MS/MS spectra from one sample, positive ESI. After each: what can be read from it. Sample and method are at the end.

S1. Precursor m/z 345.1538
109.0284 [100] [C6H5O2+] 127.0388 [80] [C6H7O3+] 71.0855 [73] [C5H11+] 200.0916 [71] 99.0804 [66] [C6H11O+] 326.2109 [61] 156.1018 [34] 81.0334 [29] [C5H5O+] 214.1067 [22] 102.0912 [21] 145.1012 [17] [C11H13+] 327.2162 [16] 163.1483 [15] [C12H19+] 169.0492 [14] [C8H9O4+] 81.0697 [12] [C6H9+] 147.1169 [11] [C11H15+] 171.1167 [11] [C13H15+] 182.1178 [10] 109.1011 [10] [C8H13+] 69.0336 [9] [C4H5O+] 168.1016 [8] 201.0941 [8]
Result: Best ion formula, uncertain: C16H25O8+. Another ion of the same compound would help confirm this. Estimated probability 0.58. Elutes at 518 s.

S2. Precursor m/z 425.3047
69.0699 [100] [C5H9+] 214.1070 [60] 182.1174 [37] 425.3040 [26] [C28H41O3+ (precursor)] 83.0854 [26] [C6H11+] 57.0701 [17] [C4H9+] 231.2104 [17] [C17H27+] 408.2924 [15] 255.1740 [12] [C18H23O+] 407.2940 [11] [C28H39O2+ (loss of H2O)] 109.1011 [11] [C8H13+] 107.0854 [11] [C8H11+] 227.1790 [11] [C17H23+] 283.1689 [11] [C19H23O2+] 125.1324 [10] [C9H17+] 95.0854 [10] [C7H11+] 161.0958 [9] [C11H13O+] 170.1174 [9] 147.1166 [9] [C11H15+] 157.1009 [8] [C12H13+] 81.0698 [8] [C6H9+] 397.3091 [7] [C27H41O2+ (loss of CO)]
Result: Best ion formula, uncertain: C28H41O3+. Estimated probability 0.86. Elutes at 518 s.

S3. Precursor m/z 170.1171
170.1173 [100] [C9H16NO2+ (precursor)] 89.0708 [34] 72.0443 [17] [C3H6NO+ (loss of C6H10O)] 142.1224 [16] [C8H16NO+ (loss of CO)] 83.0854 [8] [C6H11+ (loss of C3H5NO2)] 130.0499 [5] 97.0647 [4] [C6H9O+ (loss of C3H7NO)] 100.1120 [4] [C6H14N+ (loss of C3H2O2)] 92.0494 [4] [C6H6N+ (loss of C3H10O2)] 114.0547 [4] [C5H8NO2+ (loss of C4H8)] 139.0753 [3] [C8H11O2+ (loss of CH5N)] 111.0440 [3] [C6H7O2+ (loss of C3H9N)] 111.0801 [3] [C7H11O+ (loss of C2H5NO)] 84.0444 [3] [C4H6NO+ (loss of C5H10O)] 69.0700 [3] [C5H9+] 93.0570 [3] 85.1011 [2] [C6H13+ (loss of C3H3NO2)] 97.0284 [2] [C5H5O2+ (loss of C4H11N)] 100.0391 [2] [C4H6NO2+ (loss of C5H10)] 58.0289 [2] [C2H4NO+] 55.0544 [2] [C4H7+] 153.0911 [2] [C9H13O2+ (loss of NH3)]
Result: C9H16NO2+; most likely C9H15NO2 as [M+H]+. No structure assigned. Estimated probability 0.90. Elutes at 518 s.

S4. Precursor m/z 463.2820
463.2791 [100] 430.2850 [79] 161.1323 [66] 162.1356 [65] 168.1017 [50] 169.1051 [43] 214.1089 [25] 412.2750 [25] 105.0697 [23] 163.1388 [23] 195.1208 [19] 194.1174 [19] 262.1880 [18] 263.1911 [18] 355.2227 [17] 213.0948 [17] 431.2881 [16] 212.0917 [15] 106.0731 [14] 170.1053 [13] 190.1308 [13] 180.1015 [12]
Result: Best ion formula, uncertain: C28H40NaO4+. A better scan would help confirm this. Elutes at 519 s.

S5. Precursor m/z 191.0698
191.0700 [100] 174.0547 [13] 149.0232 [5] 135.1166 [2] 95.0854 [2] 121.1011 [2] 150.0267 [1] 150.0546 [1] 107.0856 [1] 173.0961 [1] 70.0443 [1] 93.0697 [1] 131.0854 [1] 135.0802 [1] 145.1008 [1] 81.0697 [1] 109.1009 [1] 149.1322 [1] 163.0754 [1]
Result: Probably not a sample metabolite as such: calcium adduct ion, CaC5H15N2O3+. A better scan would help confirm this. Estimated probability 0.73. Elutes at 519 s.

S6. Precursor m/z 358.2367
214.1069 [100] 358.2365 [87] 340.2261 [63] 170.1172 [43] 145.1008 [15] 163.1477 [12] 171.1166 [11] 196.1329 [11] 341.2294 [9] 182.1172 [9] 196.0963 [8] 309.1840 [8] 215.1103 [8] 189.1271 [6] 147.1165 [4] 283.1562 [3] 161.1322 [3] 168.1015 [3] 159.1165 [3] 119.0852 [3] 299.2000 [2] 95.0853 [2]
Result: Losses from the precursor: H2O to 340.2261. By mass alone: 171.1166 C13H15+, 170.1172 C9H16NO2+, 163.1477 C12H19+, 145.1008 C11H13+. No formula scored well. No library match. Elutes at 521 s.

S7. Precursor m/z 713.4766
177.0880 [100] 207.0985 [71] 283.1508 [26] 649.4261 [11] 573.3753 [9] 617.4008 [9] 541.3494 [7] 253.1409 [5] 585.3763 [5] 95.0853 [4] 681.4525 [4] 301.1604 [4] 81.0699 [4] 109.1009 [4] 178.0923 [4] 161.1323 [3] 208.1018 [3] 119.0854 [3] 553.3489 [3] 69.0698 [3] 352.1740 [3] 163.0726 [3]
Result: No formula scored well. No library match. Elutes at 522 s.

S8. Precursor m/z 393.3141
182.1173 [100] 393.3134 [60] [C28H41O+ (precursor)] 69.0698 [50] [C5H9+] 213.1634 [33] [C16H21+] 375.3035 [31] [C28H39+ (loss of H2O)] 225.1633 [22] [C17H21+] 268.1813 [18] [C19H24O+•] 83.0854 [17] [C6H11+] 143.0853 [16] [C11H11+] 249.1633 [16] [C19H21+] 170.1172 [14] 267.1738 [13] [C19H23O+] 251.1787 [12] [C19H23+] 57.0701 [12] [C4H9+] 157.1009 [10] [C12H13+] 149.0230 [7] 173.0958 [7] [C12H13O+] 95.0853 [7] [C7H11+] 199.1478 [7] [C15H19+] 269.1880 [6] 376.3067 [6] 155.0852 [6] [C12H11+]
Result: The ion is C28H41O+. Likely class: Steroids and steroid derivatives. Estimated probability 0.96. Elutes at 523 s.

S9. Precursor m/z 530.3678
253.0702 [100] [C12H13O6+] 181.0492 [70] [C9H9O4+] 163.0737 [61] 309.1326 [42] 207.0648 [42] [C11H11O4+] 263.1272 [40] [C15H19O4+] 209.0804 [35] [C11H13O4+] 235.0597 [29] [C12H11O5+] 179.0700 [29] [C10H11O3+] 439.2679 [26] 225.0752 [24] [C11H13O5+] 161.0594 [18] [C10H9O2+] 281.1378 [16] [C15H21O5+] 181.0849 [14] [C10H13O3+] 383.2055 [11] 337.2001 [10] 153.0545 [10] [C8H9O3+] 235.1323 [9] [C14H19O3+] 411.2730 [8] [C23H39O6+] 195.0988 [7] 189.0543 [7] [C11H9O3+] 191.0698 [7] [C11H11O3+]
Result: C28H52NO8+; most likely C28H48O8 as [M+NH4]+. No structure assigned. Estimated probability 0.87. Elutes at 523 s.

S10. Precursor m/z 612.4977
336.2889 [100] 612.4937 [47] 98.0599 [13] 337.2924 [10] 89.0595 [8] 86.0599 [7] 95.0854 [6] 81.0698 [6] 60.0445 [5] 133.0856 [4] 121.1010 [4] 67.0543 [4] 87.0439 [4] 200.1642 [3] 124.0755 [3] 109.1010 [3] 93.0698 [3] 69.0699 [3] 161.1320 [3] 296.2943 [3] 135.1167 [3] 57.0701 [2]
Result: Ranked ion formulas (unconfirmed): C39H66NO4+ 0.88. If C39H66NO4+: assigned ions: 336.2889 C21H38NO2+, 121.1010 C9H13+, 95.0854 C7H11+, 81.0698 C6H9+. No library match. Elutes at 524 s.

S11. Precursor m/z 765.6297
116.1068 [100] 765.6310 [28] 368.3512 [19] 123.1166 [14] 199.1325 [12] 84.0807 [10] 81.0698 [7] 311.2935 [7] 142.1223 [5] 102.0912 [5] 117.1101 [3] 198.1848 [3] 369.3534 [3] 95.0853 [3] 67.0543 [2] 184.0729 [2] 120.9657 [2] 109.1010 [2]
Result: By mass alone: 142.1223 C8H16NO+, 123.1166 C9H15+, 116.1068 C6H14NO+, 84.0807 C5H10N+, 81.0698 C6H9+. No formula scored well. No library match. Elutes at 525 s.

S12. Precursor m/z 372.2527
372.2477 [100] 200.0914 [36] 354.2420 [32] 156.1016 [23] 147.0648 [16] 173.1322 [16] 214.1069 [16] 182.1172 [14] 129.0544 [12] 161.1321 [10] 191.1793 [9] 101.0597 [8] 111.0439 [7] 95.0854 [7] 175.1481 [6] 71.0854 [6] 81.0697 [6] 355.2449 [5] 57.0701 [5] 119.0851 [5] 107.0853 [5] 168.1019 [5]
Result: Losses from the precursor: H2O to 354.2420. By mass alone: 173.1322 C13H17+, 168.1019 C9H14NO2+, 161.1321 C12H17+, 156.1016 C8H14NO2+, 147.0648 C6H11O4+, 129.0544 C6H9O3+, 119.0851 C9H11+, 111.0439 C6H7O2+, 107.0853 C8H11+, 101.0597 C5H9O2+, 95.0854 C7H11+, 81.0697 C6H9+, 71.0854 C5H11+, 57.0701 C4H9+. No formula scored well. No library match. Elutes at 526 s.

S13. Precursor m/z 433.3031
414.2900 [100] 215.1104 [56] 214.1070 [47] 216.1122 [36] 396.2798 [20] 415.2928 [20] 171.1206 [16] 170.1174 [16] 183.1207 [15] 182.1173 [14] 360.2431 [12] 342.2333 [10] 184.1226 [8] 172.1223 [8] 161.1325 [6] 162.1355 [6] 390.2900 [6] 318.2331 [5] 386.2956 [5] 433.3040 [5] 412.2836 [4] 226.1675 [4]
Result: By mass alone: 170.1174 C9H16NO2+, 161.1325 C12H17+. No formula scored well. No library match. Elutes at 526 s.

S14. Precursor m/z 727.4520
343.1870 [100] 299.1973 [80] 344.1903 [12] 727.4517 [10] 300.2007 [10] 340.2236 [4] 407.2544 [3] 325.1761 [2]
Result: Ranked ion formulas (unconfirmed): C39H68O10P+ 0.29. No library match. Elutes at 526 s.

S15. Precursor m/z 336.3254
319.2988 [100] [C22H39O+ (loss of NH3)] 95.0854 [88] [C7H11+] 81.0698 [80] [C6H9+] 69.0699 [64] [C5H9+] 336.3253 [62] [C22H42NO+ (precursor)] 229.9591 [60] 109.1011 [58] [C8H13+] 83.0854 [57] [C6H11+] 97.1010 [50] [C7H13+] 67.0543 [40] [C5H7+] 301.2884 [36] [C22H37+ (loss of H2O + NH3)] 123.1166 [35] [C9H15+] 121.1010 [27] [C9H13+] 55.0545 [26] [C4H7+] 313.0688 [26] 135.1166 [24] [C10H15+] 57.0701 [24] [C4H9+] 111.1167 [21] [C8H15+] 238.9958 [20] 107.0853 [19] [C8H11+] 137.1323 [18] [C10H17+] 133.1010 [17] [C10H13+]
Result: Tentatively the lipid FA 22:2 amide (C22H41NO, [M+H]+). Estimated probability 0.91. Elutes at 527 s.

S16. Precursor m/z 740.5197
306.2784 [100] [C20H36NO+] 599.5018 [28] [C39H67O4+] 337.2728 [22] [C21H37O3+] 81.0698 [15] [C6H9+] 307.2818 [13] 95.0854 [12] [C7H11+] 67.0542 [10] [C5H7+] 69.0698 [9] [C5H9+] 600.5053 [8] 109.1010 [6] [C8H13+] 93.0697 [5] [C7H9+] 83.0854 [4] [C6H11+] 123.1166 [4] 121.1010 [3] 107.0854 [3] 338.2769 [3] 133.1009 [3] 55.0545 [3] 79.0541 [3] 135.1166 [2] 263.2370 [2] 97.1010 [2]
Result: C41H75NO8P+; most likely C41H74NO8P as [M+H]+. No structure assigned. Likely class: Glycerophospholipids. Estimated probability 0.99. Elutes at 527 s.
Possible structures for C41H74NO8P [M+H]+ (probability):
  0.30 LNAPE 18:2/N-18:2, CCCCCC=CCC=CCCCCCCCC(=O)NCCOP(=O)(O)OCC(O)COC(=O)CCCCCCCC=CCC=CCCCCC
  0.70 something else

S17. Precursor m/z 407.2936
407.2933 [100] [C28H39O2+ (precursor)] 69.0698 [66] [C5H9+] 83.0854 [56] [C6H11+] 154.0495 [53] 210.1122 [42] 173.0958 [25] [C12H13O+] 95.0853 [22] [C7H11+] 389.2836 [18] [C28H37O+ (loss of H2O)] 81.0698 [17] [C6H9+] 107.0853 [16] [C8H11+] 199.1114 [16] [C14H15O+] 57.0701 [14] [C4H9+] 265.1581 [13] [C19H21O+] 109.1010 [13] [C8H13+] 133.1009 [13] [C10H13+] 55.0545 [13] [C4H7+] 239.1424 [12] [C17H19O+] 121.1010 [12] [C9H13+] 203.1789 [12] [C15H23+] 247.1476 [11] [C19H19+] 211.1122 [11] [C15H15O+] 187.0750 [11] [C12H11O2+]
Result: Best ion formula, uncertain: C28H39O2+. A better scan would help confirm this. Estimated probability 0.86. Elutes at 528 s.

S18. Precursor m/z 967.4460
967.4477 [100] [C46H72NaO20+ (precursor)] 109.0282 [24] [C6H5O2+] 99.0803 [17] [C6H11O+] 85.0282 [16] [C4H5O2+] 71.0855 [15] [C5H11+] 127.0387 [13] [C6H7O3+] 907.4267 [10] [C44H68NaO18+ (loss of C2H4O2)] 851.3627 [8] [C40H60NaO18+] 81.0334 [5] [C5H5O+] 169.0493 [4] [C8H9O4+] 97.0282 [3] [C5H5O2+] 908.4264 [3] 125.0207 [3] [C4H6NaO3+] 693.2703 [3] [C32H46NaO15+] 211.0598 [3] [C10H11O5+] 349.1250 [3] [C16H22NaO7+] 852.3658 [2] 767.3423 [2] [C36H56NaO16+] 525.2292 [2] 409.1463 [2] [C18H26NaO9+] 791.3419 [2] [C38H56NaO16+] 483.2198 [2]
Result: Best ion formula, uncertain: C46H72NaO20+. Estimated probability 0.64. Elutes at 528 s.

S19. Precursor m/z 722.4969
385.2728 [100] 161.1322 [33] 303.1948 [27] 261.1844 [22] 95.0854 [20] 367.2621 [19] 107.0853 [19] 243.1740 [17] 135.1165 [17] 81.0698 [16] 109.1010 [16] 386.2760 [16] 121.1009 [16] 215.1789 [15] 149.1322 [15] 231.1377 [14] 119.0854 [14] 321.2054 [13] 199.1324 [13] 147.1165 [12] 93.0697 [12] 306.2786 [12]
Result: Ranked ion formulas (unconfirmed): C44H68NO7+ 0.62. If right, neutral C44H67NO7, [M+H]+. If C44H68NO7+: assigned ions: 385.2728 C25H37O3+, 367.2621 C25H35O2+, 321.2054 C19H29O4+, 306.2786 C20H36NO+, 303.1948 C19H27O3+, 261.1844 C17H25O2+, 243.1740 C17H23O+, 231.1377 C15H19O2+, 215.1789 C16H23+, 199.1324 C11H19O3+, 161.1322 C12H17+, 149.1322 C11H17+, 147.1165 C11H15+, 135.1165 C10H15+, 121.1009 C9H13+, 119.0854 C9H11+, 109.1010 C8H13+, 107.0853 C8H11+, 95.0854 C7H11+, 93.0697 C7H9+, 81.0698 C6H9+. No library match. Elutes at 529 s.

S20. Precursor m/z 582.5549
184.1693 [100] [C11H22NO+] 582.5547 [99] [C35H72N3O3+ (precursor)] 368.3513 [29] [C23H46NO2+] 311.2937 [12] [C20H39O2+] 123.1166 [9] [C9H15+] 102.0912 [8] [C5H12NO+] 382.3669 [6] [C24H48NO2+] 127.1115 [5] [C8H15O+] 185.1729 [5] 81.0698 [4] 369.3546 [4] 565.5298 [3] 57.0700 [3] 84.0806 [3] 72.0807 [2] 564.5444 [2]
Result: Best ion formula, uncertain: C35H72N3O3+. A better scan would help confirm this. Estimated probability 0.71. Elutes at 529 s.

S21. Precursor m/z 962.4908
85.0283 [100] [C4H5O2+] 109.0283 [89] [C6H5O2+] 127.0387 [36] [C6H7O3+] 99.0803 [29] [C6H11O+] 169.0493 [26] [C8H9O4+] 211.0597 [25] [C10H11O5+] 71.0855 [14] [C5H11+] 173.1532 [10] [C10H21O2+] 115.1116 [6] [C7H15O+] 81.0334 [6] [C5H5O+] 97.0283 [5] [C5H5O2+] 139.0388 [5] [C7H7O3+] 117.0909 [4] [C6H13O2+] 110.0315 [3] 86.0316 [2] 309.1323 [2] 443.2261 [2]
Result: Best ion formula, uncertain: C46H76NO20+. Estimated probability 0.58. Elutes at 529 s.

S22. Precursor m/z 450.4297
368.3514 [100] [C23H46NO2+ (loss of C6H10)] 311.2938 [52] [C20H39O2+] 394.3671 [45] [C25H48NO2+ (loss of C4H8)] 128.1068 [28] [C7H14NO+] 450.4297 [24] [C29H56NO2+ (precursor)] 102.0912 [23] [C5H12NO+] 369.3545 [15] 312.2973 [8] 395.3706 [7] 69.0698 [6] [C5H9+] 409.3089 [5] 84.0806 [5] [C5H10N+] 81.0697 [3] 72.0443 [3] 57.0702 [3] 110.0962 [3] 95.0854 [3] 123.1166 [2] 87.0439 [2] 83.0854 [2]
Result: The ion is C29H56NO2+. A better scan would help confirm this. Estimated probability 0.93. Elutes at 529 s.

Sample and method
Organism or sample type: Alternaria
MS platform: Q Exactive
Extract: ethyl acetate
Material: fungal culture extract
Time: 3 weeks
Method: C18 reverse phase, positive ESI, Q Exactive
Project: Chemical and Genetic Fungal Diversity
